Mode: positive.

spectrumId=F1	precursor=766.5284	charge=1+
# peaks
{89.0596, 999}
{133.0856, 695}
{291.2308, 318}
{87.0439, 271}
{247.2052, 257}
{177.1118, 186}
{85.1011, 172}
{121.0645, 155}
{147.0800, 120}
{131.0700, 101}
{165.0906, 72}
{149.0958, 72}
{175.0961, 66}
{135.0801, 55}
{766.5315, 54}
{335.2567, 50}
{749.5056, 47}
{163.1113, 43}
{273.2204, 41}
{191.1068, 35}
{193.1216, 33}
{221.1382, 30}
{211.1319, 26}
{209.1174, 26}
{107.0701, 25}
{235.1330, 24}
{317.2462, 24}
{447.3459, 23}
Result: [M+NH4]+ of C39H72O13; a weak lead is CCCCCCCCCc1ccc(OCCOCCOCCOCCOCCOCCOCCOCCOCCOCCOCCOCCO)cc1 or something close to it. Confidence 0.52. RT 5.5 min.
Annotated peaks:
- 85.1011 C6H13+
- 87.0439 C4H7O2+
- 89.0596 C4H9O2+
- 121.0645 C8H9O+
- 131.0700 C6H11O3+
- 133.0856 C6H13O3+
- 135.0801 C9H11O+
- 147.0800 C10H11O+
- 149.0958 C10H13O+
- 163.1113 C11H15O+
- 165.0906 C10H13O2+
- 175.0961 C8H15O4+
- 177.1118 C8H17O4+
- 247.2052 C17H27O+
- 273.2204 C19H29O+
- 291.2308 C19H31O2+
- 335.2567 C21H35O3+
- 749.5056 C39H73O13+ (loss of NH3)
- 766.5315 C39H76NO13+ precursor
Candidates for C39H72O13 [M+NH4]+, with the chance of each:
- CCCCCCCCCc1ccc(OCCOCCOCCOCCOCCOCCOCCOCCOCCOCCOCCOCCO)cc1 0.33
- CCCCCCC(C)(C)c1ccc(OCCOCCOCCOCCOCCOCCOCCOCCOCCOCCOCCOCCO)cc1 0.04
- none of these 0.63

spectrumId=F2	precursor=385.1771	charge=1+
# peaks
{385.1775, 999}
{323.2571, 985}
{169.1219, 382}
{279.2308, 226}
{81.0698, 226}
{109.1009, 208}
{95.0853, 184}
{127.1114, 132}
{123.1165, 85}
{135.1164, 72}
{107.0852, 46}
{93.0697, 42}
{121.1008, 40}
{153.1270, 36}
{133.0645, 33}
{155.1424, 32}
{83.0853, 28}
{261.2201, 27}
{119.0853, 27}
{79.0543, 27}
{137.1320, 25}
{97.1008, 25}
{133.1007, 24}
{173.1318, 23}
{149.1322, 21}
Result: By mass alone: 169.1219 C10H17O2+, 135.1164 C10H15+, 127.1114 C8H15O+, 123.1165 C9H15+, 109.1009 C8H13+, 95.0853 C7H11+, 81.0698 C6H9+. RT 5.6 min.

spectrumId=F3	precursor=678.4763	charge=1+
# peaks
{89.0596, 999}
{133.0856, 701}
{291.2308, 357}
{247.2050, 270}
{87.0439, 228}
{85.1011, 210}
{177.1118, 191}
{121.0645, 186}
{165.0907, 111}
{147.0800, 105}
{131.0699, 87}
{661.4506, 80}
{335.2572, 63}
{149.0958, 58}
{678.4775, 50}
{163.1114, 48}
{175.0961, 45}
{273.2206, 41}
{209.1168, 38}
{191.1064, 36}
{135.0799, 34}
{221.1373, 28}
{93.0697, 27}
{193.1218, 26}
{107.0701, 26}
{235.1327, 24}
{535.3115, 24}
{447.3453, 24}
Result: [M+NH4]+ of C35H64O11; a weak lead is CCCCCCCCCc1ccc(OCCOCCOCCOCCOCCOCCOCCOCCOCCOCCO)cc1 or something close to it. Likely class: Phenol ethers. Confidence 0.52. RT 5.6 min.
Annotated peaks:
- 85.1011 C6H13+
- 87.0439 C4H7O2+
- 89.0596 C4H9O2+
- 121.0645 C8H9O+
- 131.0699 C6H11O3+
- 133.0856 C6H13O3+
- 147.0800 C10H11O+
- 149.0958 C10H13O+
- 163.1114 C11H15O+
- 165.0907 C10H13O2+
- 175.0961 C8H15O4+
- 177.1118 C8H17O4+
- 247.2050 C17H27O+
- 273.2206 C19H29O+
- 291.2308 C19H31O2+
- 335.2572 C21H35O3+
- 661.4506 C35H65O11+ (loss of NH3)
- 678.4775 C35H68NO11+ precursor
Candidates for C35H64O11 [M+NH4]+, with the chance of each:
- CCCCCCCCCc1ccc(OCCOCCOCCOCCOCCOCCOCCOCCOCCOCCO)cc1 0.18
- CCCCCCC(C)(C)c1ccc(OCCOCCOCCOCCOCCOCCOCCOCCOCCOCCO)cc1 0.14
- CC(C)CC(C)CC(C)c1ccc(OCCOCCOCCOCCOCCOCCOCCOCCOCCOCCO)cc1 0.06
- none of these 0.62

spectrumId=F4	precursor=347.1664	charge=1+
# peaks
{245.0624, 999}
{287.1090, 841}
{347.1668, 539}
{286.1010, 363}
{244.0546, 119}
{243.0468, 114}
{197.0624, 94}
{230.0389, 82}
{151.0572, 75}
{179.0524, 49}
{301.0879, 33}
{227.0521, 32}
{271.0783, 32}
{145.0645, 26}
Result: Candidate ion formulas, none certain: C14H28NaO8+ (score 0.16, explains 69%). RT 5.6 min.

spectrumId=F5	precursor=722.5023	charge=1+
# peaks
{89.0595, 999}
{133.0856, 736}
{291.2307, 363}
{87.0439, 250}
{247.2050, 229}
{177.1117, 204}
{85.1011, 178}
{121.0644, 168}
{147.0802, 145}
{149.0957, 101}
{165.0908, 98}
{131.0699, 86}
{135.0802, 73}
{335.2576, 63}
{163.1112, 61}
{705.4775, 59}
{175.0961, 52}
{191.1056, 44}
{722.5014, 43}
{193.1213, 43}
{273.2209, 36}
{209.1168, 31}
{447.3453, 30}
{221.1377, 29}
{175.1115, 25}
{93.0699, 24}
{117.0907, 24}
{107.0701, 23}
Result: [M+NH4]+ of C37H68O12; a weak lead is CCCCCCCCCc1ccc(OCCOCCOCCOCCOCCOCCOCCOCCOCCOCCOCCO)cc1 or something close to it. Confidence 0.52. RT 5.6 min.
Annotated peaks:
- 85.1011 C6H13+
- 87.0439 C4H7O2+
- 89.0595 C4H9O2+
- 121.0644 C8H9O+
- 131.0699 C6H11O3+
- 133.0856 C6H13O3+
- 135.0802 C9H11O+
- 147.0802 C10H11O+
- 149.0957 C10H13O+
- 163.1112 C11H15O+
- 165.0908 C10H13O2+
- 175.0961 C8H15O4+
- 177.1117 C8H17O4+
- 191.1056 C12H15O2+
- 193.1213 C12H17O2+
- 247.2050 C17H27O+
- 291.2307 C19H31O2+
- 335.2576 C21H35O3+
- 705.4775 C37H69O12+ (loss of NH3)
- 722.5014 C37H72NO12+ precursor
Candidates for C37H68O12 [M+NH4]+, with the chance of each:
- CCCCCCCCCc1ccc(OCCOCCOCCOCCOCCOCCOCCOCCOCCOCCOCCO)cc1 0.37
- CCCCCCC(C)(C)c1ccc(OCCOCCOCCOCCOCCOCCOCCOCCOCCOCCOCCO)cc1 0.11
- CCC(C)CCC(CC)c1ccc(OCCOCCOCCOCCOCCOCCOCCOCCOCCOCCOCCO)cc1 0.06
- none of these 0.46

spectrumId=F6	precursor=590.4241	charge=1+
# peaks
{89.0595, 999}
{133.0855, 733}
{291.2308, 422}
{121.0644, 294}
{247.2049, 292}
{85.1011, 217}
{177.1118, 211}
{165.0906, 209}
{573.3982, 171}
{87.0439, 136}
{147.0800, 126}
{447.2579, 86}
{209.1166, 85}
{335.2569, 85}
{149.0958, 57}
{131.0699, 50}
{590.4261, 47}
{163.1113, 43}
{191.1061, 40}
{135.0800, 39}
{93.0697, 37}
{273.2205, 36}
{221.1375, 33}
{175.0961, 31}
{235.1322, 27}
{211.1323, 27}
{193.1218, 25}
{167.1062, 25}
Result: [M+NH4]+ of C31H56O9; a weak lead is CCCCCCCCCc1ccc(OCCOCCOCCOCCOCCOCCOCCOCCO)cc1 or something close to it. Confidence 0.52. RT 5.6 min.
Annotated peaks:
- 85.1011 C6H13+
- 87.0439 C4H7O2+
- 121.0644 C8H9O+
- 131.0699 C6H11O3+
- 147.0800 C10H11O+
- 149.0958 C10H13O+
- 163.1113 C11H15O+
- 165.0906 C10H13O2+
- 191.1061 C12H15O2+
- 209.1166 C12H17O3+
- 247.2049 C17H27O+
- 291.2308 C19H31O2+
- 447.2579 C22H39O9+ (loss of C9H21N)
- 573.3982 C31H57O9+ (loss of NH3)
- 590.4261 C31H60NO9+ precursor
Candidates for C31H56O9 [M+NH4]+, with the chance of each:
- CCCCCCCCCc1ccc(OCCOCCOCCOCCOCCOCCOCCOCCO)cc1 0.30
- CCCCCCC(C)(C)c1ccc(OCCOCCOCCOCCOCCOCCOCCOCCO)cc1 0.20
- none of these 0.50

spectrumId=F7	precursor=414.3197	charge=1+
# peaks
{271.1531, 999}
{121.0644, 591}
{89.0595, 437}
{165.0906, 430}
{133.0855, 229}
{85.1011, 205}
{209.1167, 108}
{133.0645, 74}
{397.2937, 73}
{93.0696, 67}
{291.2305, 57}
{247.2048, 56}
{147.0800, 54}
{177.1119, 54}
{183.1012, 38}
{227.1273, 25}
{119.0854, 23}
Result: C23H44NO5+; most likely C23H40O5 as [M+NH4]+. No structure assigned. Confidence 1.00. RT 5.6 min.
Annotated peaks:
- 85.1011 C6H13+
- 93.0696 C7H9+
- 121.0644 C8H9O+
- 133.0645 C9H9O+
- 147.0800 C10H11O+
- 165.0906 C10H13O2+
- 209.1167 C12H17O3+
- 271.1531 C14H23O5+ (loss of C9H21N)
- 397.2937 C23H41O5+ (loss of NH3)
Candidates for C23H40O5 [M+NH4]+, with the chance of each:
- CCCCCCC(C)(C)c1ccc(OCCOCCOCCOCCO)cc1 0.30
- none of these 0.70

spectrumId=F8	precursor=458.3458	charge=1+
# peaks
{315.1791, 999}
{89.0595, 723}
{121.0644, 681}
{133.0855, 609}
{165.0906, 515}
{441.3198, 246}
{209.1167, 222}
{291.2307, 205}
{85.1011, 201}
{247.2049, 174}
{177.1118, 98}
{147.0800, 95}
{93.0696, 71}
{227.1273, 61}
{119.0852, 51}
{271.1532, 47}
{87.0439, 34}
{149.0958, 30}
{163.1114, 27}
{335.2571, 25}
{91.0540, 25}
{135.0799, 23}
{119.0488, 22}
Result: [M+NH4]+ of C25H44O6; a weak lead is CCCCCCCCCc1ccc(OCCOCCOCCOCCOCCO)cc1 or something close to it. Likely class: Benzene and substituted derivatives. Confidence 0.51. RT 5.6 min.
Annotated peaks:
- 85.1011 C6H13+
- 93.0696 C7H9+
- 119.0852 C9H11+
- 121.0644 C8H9O+
- 147.0800 C10H11O+
- 165.0906 C10H13O2+
- 209.1167 C12H17O3+
- 227.1273 C12H19O4+
- 247.2049 C17H27O+
- 271.1532 C14H23O5+ (loss of C11H25NO)
- 315.1791 C16H27O6+ (loss of C9H21N)
- 441.3198 C25H45O6+ (loss of NH3)
Candidates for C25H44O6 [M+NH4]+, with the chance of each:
- CCCCCCC(C)(C)c1ccc(OCCOCCOCCOCCOCCO)cc1 0.28
- CCCCCCCCCc1ccc(OCCOCCOCCOCCOCCO)cc1 0.14
- none of these 0.58

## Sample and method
Organism or sample type: Homo sapiens
Instrument: Q Exactive
Preparation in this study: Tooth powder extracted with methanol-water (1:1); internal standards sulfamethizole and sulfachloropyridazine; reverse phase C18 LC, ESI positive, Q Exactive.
Material: tooth powder
Clinical group: no disease reported
Extract: methanol-water (1:1)
Method: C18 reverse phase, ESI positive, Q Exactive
Project: phase2 1000 teeth
Keywords: Teeth, Stains
